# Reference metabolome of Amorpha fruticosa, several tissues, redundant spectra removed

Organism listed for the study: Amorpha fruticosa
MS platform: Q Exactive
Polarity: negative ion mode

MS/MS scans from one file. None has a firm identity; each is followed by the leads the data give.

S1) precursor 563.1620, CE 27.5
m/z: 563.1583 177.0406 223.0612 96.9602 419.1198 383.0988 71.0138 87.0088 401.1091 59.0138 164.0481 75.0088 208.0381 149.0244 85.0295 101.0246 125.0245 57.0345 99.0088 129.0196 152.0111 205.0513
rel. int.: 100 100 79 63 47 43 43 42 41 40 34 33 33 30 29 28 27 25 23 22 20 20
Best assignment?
Losses from the precursor: C6H10O5 to 401.1091, C6H12O6 to 383.0988. Small ions: 129.0196 C5H5O4-, 125.0245 C6H5O3-, 101.0246 C4H5O3-, 99.0088 C4H3O3-, 87.0088 C3H3O3-, 85.0295 C4H5O2-, 75.0088 C2H3O3-, 71.0138 C3H3O2-, 59.0138 C2H3O2-, 57.0345 C3H5O-.

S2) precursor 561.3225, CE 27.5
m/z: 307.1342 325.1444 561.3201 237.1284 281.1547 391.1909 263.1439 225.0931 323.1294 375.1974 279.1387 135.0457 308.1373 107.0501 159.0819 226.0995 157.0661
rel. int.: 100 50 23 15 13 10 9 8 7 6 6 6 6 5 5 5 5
ion: [C20H19O3-] [C20H21O4-] [C35H45O6- precursor] [C17H17O-] [C19H21O2-] - [C19H19O-] [C15H13O2-] [C20H19O4-] [C25H27O3- (C10H18O3 lost)] [C19H19O2-] [C8H7O2-] - [C7H7O-] [C11H11O-] - [C11H9O-]
What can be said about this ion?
Tentative composition C35H45O6-.

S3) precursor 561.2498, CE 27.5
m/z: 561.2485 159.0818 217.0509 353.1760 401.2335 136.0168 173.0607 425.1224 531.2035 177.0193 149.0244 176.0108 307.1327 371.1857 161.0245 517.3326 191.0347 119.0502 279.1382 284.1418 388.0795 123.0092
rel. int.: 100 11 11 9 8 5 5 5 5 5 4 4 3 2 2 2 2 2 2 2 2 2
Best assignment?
Not annotated.

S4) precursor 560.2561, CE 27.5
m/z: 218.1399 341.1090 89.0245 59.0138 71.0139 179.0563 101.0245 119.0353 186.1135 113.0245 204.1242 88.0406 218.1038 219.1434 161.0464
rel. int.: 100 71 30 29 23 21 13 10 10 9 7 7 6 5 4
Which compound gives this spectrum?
Small ions: 119.0353 C4H7O4-, 113.0245 C5H5O3-, 101.0245 C4H5O3-, 89.0245 C3H5O3-, 88.0406 C3H6NO2-, 71.0139 C3H3O2-, 59.0138 C2H3O2-.

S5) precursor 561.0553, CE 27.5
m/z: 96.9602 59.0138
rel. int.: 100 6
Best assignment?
Ranked ion formulas (unconfirmed): C21H21O16S-, score 0.88. If right, neutral C21H22O16S, [M-H]-. Assuming C21H21O16S-: main product ions: 96.9602 HO4S-, 59.0138 C2H3O2-.

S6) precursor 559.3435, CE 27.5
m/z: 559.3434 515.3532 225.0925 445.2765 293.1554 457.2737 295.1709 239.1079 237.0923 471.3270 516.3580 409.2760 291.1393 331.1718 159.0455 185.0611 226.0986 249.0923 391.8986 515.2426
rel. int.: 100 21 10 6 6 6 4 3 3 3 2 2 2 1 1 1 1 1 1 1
ion: [C36H47O5- precursor] [C35H47O3- (CO2 lost)] [C15H13O2-] [C30H37O3- (C6H10O2 lost)] [C20H21O2-] - [C20H23O2-] [C16H15O2-] [C16H13O2-] [C33H43O2- (C3H4O3 lost)] - [C27H37O3- (C9H10O2 lost)] [C20H19O2-] [C23H23O2-] [C10H7O2-] [C12H9O2-] - [C17H13O2-] - -
Annotation?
Tentative composition C36H47O5-.

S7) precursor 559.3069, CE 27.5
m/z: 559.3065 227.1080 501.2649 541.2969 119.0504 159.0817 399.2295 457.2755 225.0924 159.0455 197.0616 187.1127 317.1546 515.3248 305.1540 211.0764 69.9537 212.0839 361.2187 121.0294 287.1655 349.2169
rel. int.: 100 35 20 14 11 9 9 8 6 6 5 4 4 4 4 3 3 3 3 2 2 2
ion: [C35H43O6- precursor] [C15H15O2-] [C32H37O5- (C3H6O lost)] [C35H41O5- (H2O lost)] [C8H7O-] [C11H11O-] - [C31H37O3- (C4H6O3 lost)] [C15H13O2-] [C10H7O2-] [C13H9O2-] [C13H15O-] [C22H21O2-] - - [C14H11O2-] - - [C25H29O2- (C10H14O4 lost)] [C7H5O2-] [C18H23O3-] [C24H29O2-]
What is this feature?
Tentative composition C35H43O6-.

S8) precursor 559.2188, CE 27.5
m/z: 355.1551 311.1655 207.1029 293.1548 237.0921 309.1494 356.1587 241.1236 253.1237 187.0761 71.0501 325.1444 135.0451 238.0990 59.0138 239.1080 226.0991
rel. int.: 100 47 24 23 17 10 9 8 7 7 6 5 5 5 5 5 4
ion: [C21H23O5-] [C20H23O3-] [C12H15O3-] [C20H21O2-] [C16H13O2-] [C20H21O3-] - [C16H17O2-] [C17H17O2-] [C12H11O2-] [C4H7O-] [C20H21O4-] [C8H7O2-] - [C2H3O2-] [C16H15O2-] -
Which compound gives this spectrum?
C29H35O11-; most likely C29H36O11 as [M-H]-. No structure assigned.
